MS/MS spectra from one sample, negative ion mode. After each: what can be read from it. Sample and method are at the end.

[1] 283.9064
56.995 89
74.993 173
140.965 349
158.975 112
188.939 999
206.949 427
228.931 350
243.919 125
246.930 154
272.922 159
Reads as inorganic or metal-containing ion. Eluted at 1469 s. CE 35.

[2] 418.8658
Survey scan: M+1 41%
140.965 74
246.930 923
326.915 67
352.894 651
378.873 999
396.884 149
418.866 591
Reads as inorganic or metal-containing ion. Eluted at 1471 s. CE 35.

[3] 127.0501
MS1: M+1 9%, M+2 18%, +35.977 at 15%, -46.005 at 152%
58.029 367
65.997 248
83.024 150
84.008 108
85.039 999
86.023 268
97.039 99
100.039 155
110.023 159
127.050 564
Neutral losses: NH3 to 110.023, HCN to 100.039, C2H2O to 85.039. Eluted at 1471 s. CE 35.

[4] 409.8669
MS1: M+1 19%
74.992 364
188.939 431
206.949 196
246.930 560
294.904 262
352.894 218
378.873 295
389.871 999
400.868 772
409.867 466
Reads as inorganic or metal-containing ion. Eluted at 1472 s. CE 35.

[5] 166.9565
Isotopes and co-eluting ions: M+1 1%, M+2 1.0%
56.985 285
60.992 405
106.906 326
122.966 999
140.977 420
Reads as inorganic or metal-containing ion. Eluted at 1472 s. CE 35.

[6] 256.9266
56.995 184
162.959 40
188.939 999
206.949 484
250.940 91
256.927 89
Reads as inorganic or metal-containing ion. Eluted at 1473 s. CE 35.

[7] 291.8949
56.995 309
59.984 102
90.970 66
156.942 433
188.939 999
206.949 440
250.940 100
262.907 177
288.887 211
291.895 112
Reads as inorganic or metal-containing ion. Eluted at 1473 s. CE 35.

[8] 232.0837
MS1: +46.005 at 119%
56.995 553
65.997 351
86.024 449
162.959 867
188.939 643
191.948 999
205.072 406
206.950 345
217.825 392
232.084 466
Ion formula probably C10H10N5O2-. A better scan would help confirm this. Eluted at 1474 s. CE 35.

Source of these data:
Acquired on: Q Exactive
Method: HILIC negative mode DDA
Run type: blank
Project: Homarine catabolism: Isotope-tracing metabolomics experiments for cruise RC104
